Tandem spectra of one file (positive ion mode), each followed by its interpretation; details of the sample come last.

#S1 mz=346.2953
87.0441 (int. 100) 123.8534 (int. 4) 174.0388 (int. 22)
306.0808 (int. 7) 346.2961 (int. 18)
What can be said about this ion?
Fragments with one fitting formula: 87.0441 C4H7O2+. Tentative formulas, best first: C19H40NO4+, score 0.21. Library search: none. tR 3.5 min.

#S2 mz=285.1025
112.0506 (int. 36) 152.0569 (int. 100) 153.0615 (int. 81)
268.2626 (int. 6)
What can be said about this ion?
Ion C10H14N5O5+, likely [M+H]+ of C10H13N5O5; structure open. What was isolated is the M+1 isotope of that ion. tR 3.2 min.

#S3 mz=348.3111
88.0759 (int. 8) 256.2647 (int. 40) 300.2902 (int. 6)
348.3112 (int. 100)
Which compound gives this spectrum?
Ion formula probably C19H42NO4+. tR 3.8 min.

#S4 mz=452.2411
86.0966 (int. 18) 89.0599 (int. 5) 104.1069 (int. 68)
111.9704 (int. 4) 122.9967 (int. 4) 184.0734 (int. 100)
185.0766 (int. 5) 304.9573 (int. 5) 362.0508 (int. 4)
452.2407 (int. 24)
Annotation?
Ion C20H39NO8P+, likely [M+H]+ of C20H38NO8P; structure open. tR 5.5 min.
Peak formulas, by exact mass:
  86.0966 C5H12N+
  89.0599 C4H9O2+
  104.1069 C5H14NO+
  184.0734 C5H15NO4P+
  452.2407 C20H39NO8P+ precursor

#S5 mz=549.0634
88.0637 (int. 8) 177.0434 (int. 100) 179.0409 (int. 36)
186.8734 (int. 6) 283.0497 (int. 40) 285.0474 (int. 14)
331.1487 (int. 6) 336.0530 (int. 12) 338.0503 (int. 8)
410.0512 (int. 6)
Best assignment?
Tentative formulas, best first: C14H23N4O15P2+, score 0.51. Top candidate: [M+H]+ of C14H22N4O15P2. If C14H23N4O15P2+: fragments: 410.0512 C12H18N3O9P2+, 338.0503 C6H18N3O9P2+, 177.0434 C3H15O4P2+. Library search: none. tR 2.2 min.

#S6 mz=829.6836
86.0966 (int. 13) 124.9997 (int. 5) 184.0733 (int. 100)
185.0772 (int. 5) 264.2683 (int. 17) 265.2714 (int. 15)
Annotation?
Ion formula probably C47H94N2O7P+. tR 12.6 min.
Peak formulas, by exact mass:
  86.0966 C5H12N+
  124.9997 C2H6O4P+
  184.0733 C5H15NO4P+
  264.2683 C18H34N+

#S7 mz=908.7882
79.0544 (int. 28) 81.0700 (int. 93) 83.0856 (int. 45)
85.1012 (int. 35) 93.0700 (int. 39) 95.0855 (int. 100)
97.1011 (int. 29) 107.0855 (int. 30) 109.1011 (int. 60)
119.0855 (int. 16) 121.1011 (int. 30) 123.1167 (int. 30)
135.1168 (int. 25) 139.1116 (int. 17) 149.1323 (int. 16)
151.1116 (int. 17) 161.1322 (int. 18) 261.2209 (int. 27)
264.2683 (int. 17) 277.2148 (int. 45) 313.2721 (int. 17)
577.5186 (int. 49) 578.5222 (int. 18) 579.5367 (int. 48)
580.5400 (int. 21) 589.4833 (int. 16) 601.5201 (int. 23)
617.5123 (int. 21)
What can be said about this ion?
Ion formula probably C55H106NO8+. tR 12.8 min.
Peak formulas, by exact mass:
  79.0544 C6H7+
  81.0700 C6H9+
  83.0856 C6H11+
  85.1012 C6H13+
  93.0700 C7H9+
  95.0855 C7H11+
  97.1011 C7H13+
  107.0855 C8H11+
  109.1011 C8H13+
  119.0855 C9H11+
  121.1011 C9H13+
  123.1167 C9H15+
  135.1168 C10H15+
  139.1116 C9H15O+
  149.1323 C11H17+
  151.1116 C10H15O+
  161.1322 C12H17+
  261.2209 C18H29O+
  264.2683 C18H34N+
  577.5186 C37H69O4+
  579.5367 C37H71O4+

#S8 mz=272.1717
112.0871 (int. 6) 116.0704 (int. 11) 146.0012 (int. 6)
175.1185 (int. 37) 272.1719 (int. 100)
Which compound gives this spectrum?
Ion C11H22N5O3+, likely [M+H]+ of C11H21N5O3; structure open. A better scan would help confirm this. tR 6.6 min.
Possible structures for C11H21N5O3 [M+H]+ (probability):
  NC(N)=NCCCC(N)C(=O)N1CCCC1C(=O)O 40%
  something else 60%
Peak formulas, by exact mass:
  112.0871 C5H10N3+
  116.0704 C5H10NO2+
  175.1185 C6H15N4O2+ (C5H7NO lost)
  272.1719 C11H22N5O3+ precursor

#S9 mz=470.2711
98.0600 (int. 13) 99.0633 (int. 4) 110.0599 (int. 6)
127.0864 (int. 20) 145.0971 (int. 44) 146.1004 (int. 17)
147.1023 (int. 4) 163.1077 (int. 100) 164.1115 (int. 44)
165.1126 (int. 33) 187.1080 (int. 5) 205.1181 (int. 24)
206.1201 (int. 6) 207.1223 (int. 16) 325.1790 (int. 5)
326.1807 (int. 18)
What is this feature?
Fragments with one fitting formula: 163.1077 C6H15N2O3+, 145.0971 C6H13N2O2+, 127.0864 C6H11N2O+, 110.0599 C6H8NO+, 98.0600 C5H8NO+. No confident formula. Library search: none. tR 9.8 min.

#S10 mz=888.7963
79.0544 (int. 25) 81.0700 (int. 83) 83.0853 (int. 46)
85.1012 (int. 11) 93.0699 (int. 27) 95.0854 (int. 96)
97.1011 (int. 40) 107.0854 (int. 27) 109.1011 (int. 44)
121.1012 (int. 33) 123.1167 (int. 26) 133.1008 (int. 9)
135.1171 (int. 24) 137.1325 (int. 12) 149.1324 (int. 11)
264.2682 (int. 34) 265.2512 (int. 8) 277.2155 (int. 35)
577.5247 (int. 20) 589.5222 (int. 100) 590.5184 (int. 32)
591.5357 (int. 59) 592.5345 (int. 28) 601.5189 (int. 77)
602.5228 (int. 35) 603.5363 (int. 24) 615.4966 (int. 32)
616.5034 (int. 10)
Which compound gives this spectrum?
Composition C56H106NO6+; not identified further. tR 12.9 min.
Peak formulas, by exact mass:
  79.0544 C6H7+
  81.0700 C6H9+
  83.0853 C6H11+
  85.1012 C6H13+
  93.0699 C7H9+
  95.0854 C7H11+
  97.1011 C7H13+
  107.0854 C8H11+
  109.1011 C8H13+
  121.1012 C9H13+
  123.1167 C9H15+
  133.1008 C10H13+
  135.1171 C10H15+
  137.1325 C10H17+
  149.1324 C11H17+
  264.2682 C18H34N+
  277.2155 C18H29O2+
  591.5357 C38H71O4+
  601.5189 C39H69O4+
  603.5363 C39H71O4+

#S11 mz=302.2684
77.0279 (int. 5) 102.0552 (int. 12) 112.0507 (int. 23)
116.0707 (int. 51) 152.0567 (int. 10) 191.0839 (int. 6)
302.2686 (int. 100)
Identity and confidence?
Fragments with one fitting formula: 116.0707 C5H10NO2+, 102.0552 C4H8NO2+. No confident formula. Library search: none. tR 3.3 min.

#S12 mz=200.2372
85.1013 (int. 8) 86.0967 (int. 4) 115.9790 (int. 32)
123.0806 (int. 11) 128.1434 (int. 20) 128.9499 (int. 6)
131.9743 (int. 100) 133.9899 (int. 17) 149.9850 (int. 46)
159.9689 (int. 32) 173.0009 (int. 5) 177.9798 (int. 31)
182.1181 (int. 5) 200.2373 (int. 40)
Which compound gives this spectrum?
Ion formula probably C13H30N+. The call may need more than this one scan. Some main peaks are unassigned, so the spectrum may be mixed. tR 3.5 min.

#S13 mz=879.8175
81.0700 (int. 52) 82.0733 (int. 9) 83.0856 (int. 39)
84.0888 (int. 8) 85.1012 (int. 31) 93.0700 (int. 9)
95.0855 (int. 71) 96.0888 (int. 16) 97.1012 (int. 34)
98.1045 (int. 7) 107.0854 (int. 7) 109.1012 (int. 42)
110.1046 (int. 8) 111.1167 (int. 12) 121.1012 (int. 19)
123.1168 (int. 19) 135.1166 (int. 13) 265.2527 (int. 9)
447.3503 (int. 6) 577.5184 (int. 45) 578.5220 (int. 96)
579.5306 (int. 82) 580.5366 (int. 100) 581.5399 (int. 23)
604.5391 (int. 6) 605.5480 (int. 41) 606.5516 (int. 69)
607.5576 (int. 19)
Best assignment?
Composition C55H108NO6+; not identified further. What was isolated is the M+1 isotope of that ion. tR 12.9 min.

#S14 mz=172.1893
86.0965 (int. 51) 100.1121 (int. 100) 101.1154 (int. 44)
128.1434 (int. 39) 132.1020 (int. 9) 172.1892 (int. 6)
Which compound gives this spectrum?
Ion C10H23N2+, likely [M+H]+ of C10H22N2; structure open. What was isolated is the M+1 isotope of that ion. tR 4.4 min.

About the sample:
Organism: Homo sapiens
MS platform: Q Exactive
Method: HILIC positive DDA Q Exactive
Treatment: tobramycin
Clinical group: cystic fibrosis
Material: sputum
Extract: methanol, then water/methanol 4:1
Project: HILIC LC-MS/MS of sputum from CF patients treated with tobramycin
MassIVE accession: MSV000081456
